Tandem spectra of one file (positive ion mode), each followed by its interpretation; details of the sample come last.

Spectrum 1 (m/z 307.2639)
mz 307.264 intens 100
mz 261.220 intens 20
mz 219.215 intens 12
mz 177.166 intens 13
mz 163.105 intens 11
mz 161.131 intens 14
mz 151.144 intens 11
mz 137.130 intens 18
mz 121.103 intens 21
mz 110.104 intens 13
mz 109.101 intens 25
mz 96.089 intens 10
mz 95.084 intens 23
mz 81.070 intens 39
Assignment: A weak lead: FA 18:3 ethyl ester, C20H34O2, [M+H]+. tR 9.4 min.

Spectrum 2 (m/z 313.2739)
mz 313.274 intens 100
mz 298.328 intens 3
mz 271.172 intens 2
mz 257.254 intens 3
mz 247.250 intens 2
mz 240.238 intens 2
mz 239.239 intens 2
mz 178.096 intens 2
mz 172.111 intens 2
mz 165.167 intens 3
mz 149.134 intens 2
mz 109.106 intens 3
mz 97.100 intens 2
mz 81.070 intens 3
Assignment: Best ion formula, uncertain: C19H37O3+. tR 9.4 min.

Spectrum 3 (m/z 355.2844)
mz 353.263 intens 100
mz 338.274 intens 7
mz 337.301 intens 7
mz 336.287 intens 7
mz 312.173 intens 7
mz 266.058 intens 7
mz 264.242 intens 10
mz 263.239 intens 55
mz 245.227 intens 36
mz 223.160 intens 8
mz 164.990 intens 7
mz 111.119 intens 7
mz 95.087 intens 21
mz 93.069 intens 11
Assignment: Likely formula C21H38O4 ([M+H]+, ion C21H39O4+). tR 9.4 min.

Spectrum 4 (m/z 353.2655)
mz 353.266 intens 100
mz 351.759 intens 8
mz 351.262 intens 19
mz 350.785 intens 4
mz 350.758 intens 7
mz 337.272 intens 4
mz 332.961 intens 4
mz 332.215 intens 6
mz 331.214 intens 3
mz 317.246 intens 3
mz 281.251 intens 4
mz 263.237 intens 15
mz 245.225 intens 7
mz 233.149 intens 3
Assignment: Ion formula C19H38NaO4+; adduct and structure open. Another ion of the same compound would help confirm this. tR 9.4 min.

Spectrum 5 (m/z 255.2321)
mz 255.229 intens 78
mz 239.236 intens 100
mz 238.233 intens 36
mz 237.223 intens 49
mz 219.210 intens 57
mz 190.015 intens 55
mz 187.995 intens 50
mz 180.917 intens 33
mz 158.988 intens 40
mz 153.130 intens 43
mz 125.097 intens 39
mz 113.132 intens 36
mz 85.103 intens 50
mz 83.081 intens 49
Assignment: Formula: undetermined. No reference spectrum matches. tR 9.5 min.

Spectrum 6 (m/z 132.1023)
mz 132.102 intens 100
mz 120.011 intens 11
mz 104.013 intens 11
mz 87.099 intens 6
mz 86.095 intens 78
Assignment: Ion formula C6H14NO2+; adduct and structure open. tR 9.5 min.

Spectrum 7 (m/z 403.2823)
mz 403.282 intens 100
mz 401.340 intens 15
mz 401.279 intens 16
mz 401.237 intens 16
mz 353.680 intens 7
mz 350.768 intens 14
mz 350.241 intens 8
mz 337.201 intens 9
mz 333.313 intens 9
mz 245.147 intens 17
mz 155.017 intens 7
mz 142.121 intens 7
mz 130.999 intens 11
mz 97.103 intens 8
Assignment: Best ion formula, uncertain: C23H40NaO4+. Another ion of the same compound would help confirm this. tR 9.5 min.

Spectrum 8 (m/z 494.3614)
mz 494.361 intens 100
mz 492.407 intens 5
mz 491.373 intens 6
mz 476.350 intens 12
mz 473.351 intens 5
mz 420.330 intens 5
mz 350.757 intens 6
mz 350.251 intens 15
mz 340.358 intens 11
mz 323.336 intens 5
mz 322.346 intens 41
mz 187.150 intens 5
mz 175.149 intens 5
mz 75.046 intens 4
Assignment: Ion formula C25H53NO6P+; adduct and structure open. A better scan would help confirm this. tR 9.5 min.

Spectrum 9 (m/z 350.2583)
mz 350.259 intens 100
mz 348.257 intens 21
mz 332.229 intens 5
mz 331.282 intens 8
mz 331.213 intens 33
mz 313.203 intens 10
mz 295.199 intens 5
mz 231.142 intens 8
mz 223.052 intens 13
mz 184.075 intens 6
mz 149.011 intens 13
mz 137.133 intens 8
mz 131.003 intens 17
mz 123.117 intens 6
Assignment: Low-mass fragments fit 123.117 C9H15+. Formula: undetermined. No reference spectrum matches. tR 9.6 min.

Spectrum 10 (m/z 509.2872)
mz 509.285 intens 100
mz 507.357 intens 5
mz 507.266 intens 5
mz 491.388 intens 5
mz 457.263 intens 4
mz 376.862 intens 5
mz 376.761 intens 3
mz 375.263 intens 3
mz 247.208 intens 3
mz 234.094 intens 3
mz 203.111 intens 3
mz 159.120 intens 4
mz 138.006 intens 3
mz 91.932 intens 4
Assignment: Best ion formula, uncertain: C29H42NaO6+. Another ion of the same compound would help confirm this. tR 9.6 min.

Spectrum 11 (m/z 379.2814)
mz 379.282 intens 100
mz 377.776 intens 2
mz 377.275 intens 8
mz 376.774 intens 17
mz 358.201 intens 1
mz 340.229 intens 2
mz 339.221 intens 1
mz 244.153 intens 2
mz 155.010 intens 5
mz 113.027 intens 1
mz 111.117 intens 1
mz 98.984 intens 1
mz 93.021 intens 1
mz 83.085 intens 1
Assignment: Best ion formula, uncertain: C21H40NaO4+. A better scan would help confirm this. tR 9.6 min.

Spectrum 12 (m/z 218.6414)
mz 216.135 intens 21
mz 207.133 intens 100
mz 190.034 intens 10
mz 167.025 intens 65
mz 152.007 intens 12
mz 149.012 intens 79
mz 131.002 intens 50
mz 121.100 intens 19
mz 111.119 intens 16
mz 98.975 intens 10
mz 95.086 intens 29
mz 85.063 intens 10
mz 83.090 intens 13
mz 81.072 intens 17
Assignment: Formula: undetermined. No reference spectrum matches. tR 9.7 min.

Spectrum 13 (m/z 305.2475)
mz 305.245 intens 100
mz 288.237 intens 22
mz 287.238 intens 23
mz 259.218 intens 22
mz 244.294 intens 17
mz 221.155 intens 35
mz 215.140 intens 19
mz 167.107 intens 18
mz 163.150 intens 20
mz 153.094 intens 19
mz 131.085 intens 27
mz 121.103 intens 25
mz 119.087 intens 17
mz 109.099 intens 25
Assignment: Precursor loses H2O to 287.238. Low-mass fragments fit 131.085 C10H11+. Formula: undetermined. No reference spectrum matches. tR 9.7 min.

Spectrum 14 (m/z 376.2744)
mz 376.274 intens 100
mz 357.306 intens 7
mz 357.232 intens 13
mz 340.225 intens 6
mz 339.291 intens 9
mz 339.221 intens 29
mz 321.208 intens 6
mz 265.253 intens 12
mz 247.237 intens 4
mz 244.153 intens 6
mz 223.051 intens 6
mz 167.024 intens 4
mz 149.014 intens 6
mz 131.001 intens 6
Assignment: Formula: undetermined. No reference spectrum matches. tR 9.8 min.

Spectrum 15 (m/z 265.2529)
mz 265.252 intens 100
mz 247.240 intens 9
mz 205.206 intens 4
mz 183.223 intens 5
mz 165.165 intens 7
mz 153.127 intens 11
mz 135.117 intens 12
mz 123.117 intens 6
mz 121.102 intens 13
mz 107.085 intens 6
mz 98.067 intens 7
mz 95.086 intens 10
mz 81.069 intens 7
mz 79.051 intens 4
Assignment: Ion formula C18H33O+; adduct and structure open. Possibly formed in the source. tR 9.8 min.

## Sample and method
Species: Mus musculus
Instrument: maXis
Preparation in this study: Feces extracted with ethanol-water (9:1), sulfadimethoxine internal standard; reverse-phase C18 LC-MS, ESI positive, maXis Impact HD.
Time: 6 months
Treatment: high-fat diet
Extract: ethanol-water (9:1)
Antibiotics: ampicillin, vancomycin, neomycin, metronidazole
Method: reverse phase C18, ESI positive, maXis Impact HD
Material: feces
Health: NASH, obesity, ABX
Strain: C57Bl/6
Study: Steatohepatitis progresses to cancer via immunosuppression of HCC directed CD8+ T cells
